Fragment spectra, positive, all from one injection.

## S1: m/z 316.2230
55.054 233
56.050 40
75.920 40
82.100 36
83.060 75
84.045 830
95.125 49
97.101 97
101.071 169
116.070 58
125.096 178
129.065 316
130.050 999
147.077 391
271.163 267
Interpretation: Low-mass fragments fit 147.077 C5H11N2O3+, 130.050 C5H8NO3+, 125.096 C8H13O+, 101.071 C4H9N2O+, 97.101 C7H13+, 84.045 C4H6NO+, 83.060 C4H7N2+, 55.054 C4H7+. Formula: undetermined. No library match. RT 406 s.

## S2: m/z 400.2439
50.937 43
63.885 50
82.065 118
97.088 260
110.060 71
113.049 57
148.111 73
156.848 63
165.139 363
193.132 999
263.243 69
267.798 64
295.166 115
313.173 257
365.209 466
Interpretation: Low-mass fragments fit 110.060 C6H8NO+, 82.065 C5H8N+. Formula: undetermined. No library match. RT 407 s.

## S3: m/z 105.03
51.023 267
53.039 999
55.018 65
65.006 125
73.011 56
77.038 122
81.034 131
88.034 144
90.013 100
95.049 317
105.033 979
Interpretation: Low-mass fragments fit 81.034 C5H5O+, 55.018 C3H3O+, 53.039 C4H5+, 51.023 C4H3+. Formula: undetermined. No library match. RT 408 s.

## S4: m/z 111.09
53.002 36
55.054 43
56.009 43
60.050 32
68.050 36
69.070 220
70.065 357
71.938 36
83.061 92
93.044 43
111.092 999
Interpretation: Low-mass fragments fit 70.065 C4H8N+, 69.070 C5H9+, 68.050 C4H6N+, 55.054 C4H7+. Formula: undetermined. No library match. RT 408 s.

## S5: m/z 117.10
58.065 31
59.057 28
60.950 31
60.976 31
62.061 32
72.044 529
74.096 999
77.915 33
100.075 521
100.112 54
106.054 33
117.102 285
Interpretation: Low-mass fragments fit 100.075 C5H10NO+. Formula: undetermined. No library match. RT 409 s.

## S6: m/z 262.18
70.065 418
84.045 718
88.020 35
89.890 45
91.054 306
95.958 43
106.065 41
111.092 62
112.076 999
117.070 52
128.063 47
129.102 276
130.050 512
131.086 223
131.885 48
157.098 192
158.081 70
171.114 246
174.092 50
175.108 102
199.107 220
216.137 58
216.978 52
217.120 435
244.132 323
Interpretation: Low-mass fragments fit 131.086 C10H11+, 117.070 C9H9+, 112.076 C6H10NO+, 111.092 C6H11N2+, 91.054 C7H7+, 84.045 C4H6NO+, 70.065 C4H8N+. Formula: undetermined. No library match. RT 410 s.

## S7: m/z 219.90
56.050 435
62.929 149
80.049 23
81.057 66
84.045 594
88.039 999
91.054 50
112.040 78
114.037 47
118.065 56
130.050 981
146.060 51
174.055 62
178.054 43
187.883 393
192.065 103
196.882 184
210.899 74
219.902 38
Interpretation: Reads as inorganic or metal-containing ion. This scan alone may not settle the call. RT 410 s.

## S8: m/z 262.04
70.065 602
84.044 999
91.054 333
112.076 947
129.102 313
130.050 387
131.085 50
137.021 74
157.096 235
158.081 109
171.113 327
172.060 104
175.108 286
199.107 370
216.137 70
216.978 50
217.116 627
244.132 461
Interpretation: Low-mass fragments fit 158.081 C7H12NO3+, 130.050 C5H8NO3+, 112.076 C6H10NO+, 91.054 C7H7+, 84.044 C4H6NO+. Formula: undetermined. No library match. RT 410 s.

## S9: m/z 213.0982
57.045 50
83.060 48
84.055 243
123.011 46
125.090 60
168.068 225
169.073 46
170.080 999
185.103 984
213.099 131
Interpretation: Low-mass fragments fit 84.055 C3H6N3+, 57.045 C2H5N2+. Formula: undetermined. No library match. RT 411 s.

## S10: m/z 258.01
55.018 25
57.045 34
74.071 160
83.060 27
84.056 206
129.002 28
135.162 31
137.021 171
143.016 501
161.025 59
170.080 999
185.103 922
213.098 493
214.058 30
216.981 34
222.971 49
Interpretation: Low-mass fragments fit 74.071 C2H8N3+. Formula: undetermined. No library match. RT 412 s.

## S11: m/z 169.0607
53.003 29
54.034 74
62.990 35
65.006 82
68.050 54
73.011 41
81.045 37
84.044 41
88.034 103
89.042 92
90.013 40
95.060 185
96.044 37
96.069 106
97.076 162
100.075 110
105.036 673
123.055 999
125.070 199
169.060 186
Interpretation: Low-mass fragments fit 97.076 C5H9N2+, 95.060 C5H7N2+, 68.050 C4H6N+, 54.034 C3H4N+. Formula: undetermined. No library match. RT 413 s.

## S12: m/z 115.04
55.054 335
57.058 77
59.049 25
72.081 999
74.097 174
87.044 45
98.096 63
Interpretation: Low-mass fragments fit 55.054 C4H7+. Formula: undetermined. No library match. RT 413 s.

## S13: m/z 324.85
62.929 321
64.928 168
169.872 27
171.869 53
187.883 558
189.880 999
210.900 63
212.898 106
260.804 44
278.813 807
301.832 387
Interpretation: Reads as inorganic or metal-containing ion. RT 414 s.

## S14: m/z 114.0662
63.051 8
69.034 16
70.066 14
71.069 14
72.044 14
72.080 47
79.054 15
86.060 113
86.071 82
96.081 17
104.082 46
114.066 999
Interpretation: Low-mass fragments fit 86.071 C3H8N3+, 86.060 C4H8NO+, 70.066 C4H8N+, 69.034 C4H5O+. Formula: undetermined. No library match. RT 416 s.

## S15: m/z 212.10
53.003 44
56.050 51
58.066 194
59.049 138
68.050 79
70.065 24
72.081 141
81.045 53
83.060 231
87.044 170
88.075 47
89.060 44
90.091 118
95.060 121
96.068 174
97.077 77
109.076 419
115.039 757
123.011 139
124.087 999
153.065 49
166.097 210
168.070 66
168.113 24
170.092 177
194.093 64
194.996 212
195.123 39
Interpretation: Low-mass fragments fit 170.092 C7H12N3O2+, 115.039 C5H7O3+, 90.091 C4H12NO+, 87.044 C4H7O2+, 83.060 C4H7N2+, 72.081 C4H10N+, 68.050 C4H6N+, 59.049 C3H7O+, 58.066 C3H8N+, 56.050 C3H6N+. Formula: undetermined. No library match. RT 416 s.

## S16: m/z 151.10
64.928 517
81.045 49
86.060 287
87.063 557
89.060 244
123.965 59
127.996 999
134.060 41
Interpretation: Low-mass fragments fit 86.060 C4H8NO+. Formula: undetermined. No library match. RT 416 s.

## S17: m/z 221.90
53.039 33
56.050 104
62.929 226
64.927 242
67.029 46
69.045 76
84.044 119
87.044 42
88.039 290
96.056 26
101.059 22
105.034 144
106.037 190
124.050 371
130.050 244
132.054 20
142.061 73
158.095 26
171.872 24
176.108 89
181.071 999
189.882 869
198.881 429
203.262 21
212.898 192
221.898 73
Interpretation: Reads as inorganic or metal-containing ion. This scan alone may not settle the call. RT 417 s.

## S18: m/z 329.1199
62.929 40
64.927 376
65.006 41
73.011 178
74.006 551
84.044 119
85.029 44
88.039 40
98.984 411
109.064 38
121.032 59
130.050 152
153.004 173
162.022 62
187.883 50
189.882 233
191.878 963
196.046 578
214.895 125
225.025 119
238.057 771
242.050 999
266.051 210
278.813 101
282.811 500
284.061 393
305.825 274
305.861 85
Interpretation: Low-mass fragments fit 130.050 C5H8NO3+, 84.044 C4H6NO+. Formula: undetermined. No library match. RT 418 s.

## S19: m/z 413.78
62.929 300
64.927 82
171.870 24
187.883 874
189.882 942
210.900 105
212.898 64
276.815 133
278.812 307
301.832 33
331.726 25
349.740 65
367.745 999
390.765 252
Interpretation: Reads as inorganic or metal-containing ion. RT 418 s.

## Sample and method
Source: Homo sapiens
Mass spectrometer: Q Exactive
Smoking: NonSmoker
Clinical group: resistant hypertension patients
Extract: chloroform/methanol/water (1:3:1)
Method: pHILIC, Q Exactive, positive mode MS/MS
Material: urine
Project: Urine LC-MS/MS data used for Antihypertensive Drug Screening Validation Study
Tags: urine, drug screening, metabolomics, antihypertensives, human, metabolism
